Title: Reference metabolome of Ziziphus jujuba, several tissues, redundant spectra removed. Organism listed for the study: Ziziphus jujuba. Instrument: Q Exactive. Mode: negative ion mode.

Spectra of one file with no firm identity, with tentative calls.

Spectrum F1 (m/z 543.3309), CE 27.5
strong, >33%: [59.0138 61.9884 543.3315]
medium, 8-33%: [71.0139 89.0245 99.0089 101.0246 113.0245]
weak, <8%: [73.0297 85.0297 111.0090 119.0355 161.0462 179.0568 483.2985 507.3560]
Small ions: 101.0246 C4H5O3-, 99.0089 C4H3O3-, 89.0245 C3H5O3-, 71.0139 C3H3O2-, 59.0138 C2H3O2-. Formula: undetermined. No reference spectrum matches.

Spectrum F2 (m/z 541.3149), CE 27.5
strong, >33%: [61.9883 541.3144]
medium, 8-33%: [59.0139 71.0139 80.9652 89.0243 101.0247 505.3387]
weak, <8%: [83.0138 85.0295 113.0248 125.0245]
Precursor loses HCl to 505.3387. Small ions: 113.0248 C5H5O3-, 101.0247 C4H5O3-, 89.0243 C3H5O3-, 71.0139 C3H3O2-, 59.0139 C2H3O2-. Formula: undetermined. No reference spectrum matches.

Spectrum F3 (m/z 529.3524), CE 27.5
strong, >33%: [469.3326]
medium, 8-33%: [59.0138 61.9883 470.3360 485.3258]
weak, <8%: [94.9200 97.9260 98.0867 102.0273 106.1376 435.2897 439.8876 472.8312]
Precursor loses C2H4O2 to 469.3326. Ion formula probably C32H49O6-. This spectrum alone may not be enough to confirm it.

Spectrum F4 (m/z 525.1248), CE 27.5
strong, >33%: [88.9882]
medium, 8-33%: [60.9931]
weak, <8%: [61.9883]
Ion formula probably C23H25O14-.

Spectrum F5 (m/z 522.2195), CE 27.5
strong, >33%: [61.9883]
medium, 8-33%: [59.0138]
Small ions: 59.0138 C2H3O2-. Candidate ion formulas, none certain: C22H36NO13-, score 0.79. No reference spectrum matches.

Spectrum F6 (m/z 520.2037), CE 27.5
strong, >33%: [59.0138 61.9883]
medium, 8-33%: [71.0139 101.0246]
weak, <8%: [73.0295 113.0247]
Candidate ion formulas, none certain: C22H34NO13-, score 0.83. Under C22H34NO13-: assigned ions: 113.0247 C5H5O3-, 101.0246 C4H5O3-, 73.0295 C3H5O2-, 71.0139 C3H3O2-, 59.0138 C2H3O2-. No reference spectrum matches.

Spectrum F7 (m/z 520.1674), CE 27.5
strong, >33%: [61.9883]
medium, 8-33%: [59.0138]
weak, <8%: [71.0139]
Small ions: 59.0138 C2H3O2-. Candidate ion formulas, none certain: C21H30NO14-, score 0.75. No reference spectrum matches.

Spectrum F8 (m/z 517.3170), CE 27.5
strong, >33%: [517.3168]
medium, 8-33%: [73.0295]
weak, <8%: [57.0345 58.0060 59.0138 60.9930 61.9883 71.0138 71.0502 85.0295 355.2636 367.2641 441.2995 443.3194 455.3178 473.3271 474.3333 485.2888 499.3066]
Assigned ions: 473.3271 C29H45O5-, 73.0295 C3H5O2-, 59.0138 C2H3O2-. Ion formula probably C30H45O7-.

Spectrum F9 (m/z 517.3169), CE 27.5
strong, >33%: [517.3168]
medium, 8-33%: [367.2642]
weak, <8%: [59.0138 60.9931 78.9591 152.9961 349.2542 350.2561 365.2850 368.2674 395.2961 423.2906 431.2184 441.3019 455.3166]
Ion formula probably C30H45O7-.

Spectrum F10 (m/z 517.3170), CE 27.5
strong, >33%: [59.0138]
Ion formula probably C30H45O7-.

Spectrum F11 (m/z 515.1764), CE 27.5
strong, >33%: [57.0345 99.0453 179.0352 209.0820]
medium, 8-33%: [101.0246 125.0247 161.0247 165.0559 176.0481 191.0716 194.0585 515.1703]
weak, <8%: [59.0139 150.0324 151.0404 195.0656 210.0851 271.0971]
Tentatively COc1cc(C=CCO)cc(OC)c1OC1OC(COC(=O)CC(C)(O)CC(=O)O)C(O)C(O)C1O or a related isomer (C23H32O13, [M-H]-).
Chance of each structure for C23H32O13 [M-H]-: COc1cc(C=CCO)cc(OC)c1OC1OC(COC(=O)CC(C)(O)CC(=O)O)C(O)C(O)C1O: 0.39; none of these: 0.61

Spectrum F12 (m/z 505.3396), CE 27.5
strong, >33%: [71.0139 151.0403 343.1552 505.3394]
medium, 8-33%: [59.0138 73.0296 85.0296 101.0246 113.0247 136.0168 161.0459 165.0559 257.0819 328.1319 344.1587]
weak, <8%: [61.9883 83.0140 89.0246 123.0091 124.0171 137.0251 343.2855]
Small ions: 113.0247 C5H5O3-, 101.0246 C4H5O3-, 85.0296 C4H5O2-, 71.0139 C3H3O2-, 59.0138 C2H3O2-. Possible markers: 113.0247 (hexuronic acid or hexose fragment). Formula: undetermined. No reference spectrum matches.

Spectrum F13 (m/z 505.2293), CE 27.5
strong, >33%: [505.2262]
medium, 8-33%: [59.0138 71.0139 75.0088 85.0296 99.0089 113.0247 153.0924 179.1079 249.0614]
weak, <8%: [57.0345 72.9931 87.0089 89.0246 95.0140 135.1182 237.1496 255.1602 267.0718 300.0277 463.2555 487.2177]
Small ions: 113.0247 C5H5O3-, 85.0296 C4H5O2-, 75.0088 C2H3O3-, 71.0139 C3H3O2-, 59.0138 C2H3O2-. Possible markers: 113.0247 (hexuronic acid or hexose fragment). Candidate ion formulas, none certain: C23H37O12-, score 0.81; C24H33N4O8-, score 0.18. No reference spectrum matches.

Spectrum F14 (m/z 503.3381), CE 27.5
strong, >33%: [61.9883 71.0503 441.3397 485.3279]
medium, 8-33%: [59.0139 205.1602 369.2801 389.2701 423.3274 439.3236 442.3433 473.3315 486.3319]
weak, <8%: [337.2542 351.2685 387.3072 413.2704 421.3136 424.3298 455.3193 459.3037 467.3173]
Precursor loses H2O to 485.3279. Small ions: 71.0503 C4H7O-, 59.0139 C2H3O2-. Formula: undetermined. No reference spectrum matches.

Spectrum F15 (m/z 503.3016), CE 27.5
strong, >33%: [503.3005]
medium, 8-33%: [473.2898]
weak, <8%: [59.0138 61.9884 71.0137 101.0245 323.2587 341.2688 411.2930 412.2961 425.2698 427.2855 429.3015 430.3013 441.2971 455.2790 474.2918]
Precursor loses C2H2O3 to 429.3015. Ion formula probably C29H43O7-.

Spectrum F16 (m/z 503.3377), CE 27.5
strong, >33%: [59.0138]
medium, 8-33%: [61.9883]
Ion formula probably C30H47O6-.

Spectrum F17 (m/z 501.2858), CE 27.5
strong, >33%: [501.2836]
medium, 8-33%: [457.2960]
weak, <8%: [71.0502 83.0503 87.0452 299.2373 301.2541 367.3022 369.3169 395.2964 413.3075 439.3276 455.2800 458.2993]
Fragments: 457.2960 C28H41O5-, 395.2964 C27H39O2-, 369.3169 C26H41O-, 301.2541 C21H33O-, 87.0452 C4H7O2-, 71.0502 C4H7O-. Ion formula probably C29H41O7-.

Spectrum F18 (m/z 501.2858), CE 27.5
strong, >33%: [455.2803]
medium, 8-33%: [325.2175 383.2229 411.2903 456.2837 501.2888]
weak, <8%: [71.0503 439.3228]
Ion formula probably C29H41O7-.

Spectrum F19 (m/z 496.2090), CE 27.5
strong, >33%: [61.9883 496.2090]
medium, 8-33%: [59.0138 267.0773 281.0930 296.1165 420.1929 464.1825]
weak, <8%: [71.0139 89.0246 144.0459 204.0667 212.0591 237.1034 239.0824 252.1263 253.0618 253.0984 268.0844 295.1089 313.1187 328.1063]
Peaks explained: 464.1825 C25H26N3O6-, 420.1929 C24H26N3O4-, 281.0930 C16H13N2O3-. Ion formula probably C26H30N3O7-.

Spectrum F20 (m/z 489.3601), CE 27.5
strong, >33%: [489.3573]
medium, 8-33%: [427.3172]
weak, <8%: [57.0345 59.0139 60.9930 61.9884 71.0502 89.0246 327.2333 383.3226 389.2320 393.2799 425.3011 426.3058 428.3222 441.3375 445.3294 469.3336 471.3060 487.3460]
Small ions: 89.0246 C3H5O3-, 71.0502 C4H7O-, 59.0139 C2H3O2-, 57.0345 C3H5O-. Formula: undetermined. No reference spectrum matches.

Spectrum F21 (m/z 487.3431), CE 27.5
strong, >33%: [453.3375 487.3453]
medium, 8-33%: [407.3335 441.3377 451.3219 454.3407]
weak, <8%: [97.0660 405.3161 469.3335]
Precursor loses CH2O2 to 441.3377. The ion is C30H47O5-.

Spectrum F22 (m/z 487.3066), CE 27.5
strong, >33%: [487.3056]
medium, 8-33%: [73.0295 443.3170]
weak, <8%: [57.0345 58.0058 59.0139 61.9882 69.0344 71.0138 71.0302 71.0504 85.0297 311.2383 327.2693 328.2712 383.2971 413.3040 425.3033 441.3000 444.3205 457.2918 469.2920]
Precursor loses CO2 to 443.3170. Main product ions: 443.3170 C28H43O4-, 327.2693 C23H35O-, 73.0295 C3H5O2-. Ion formula probably C29H43O6-.
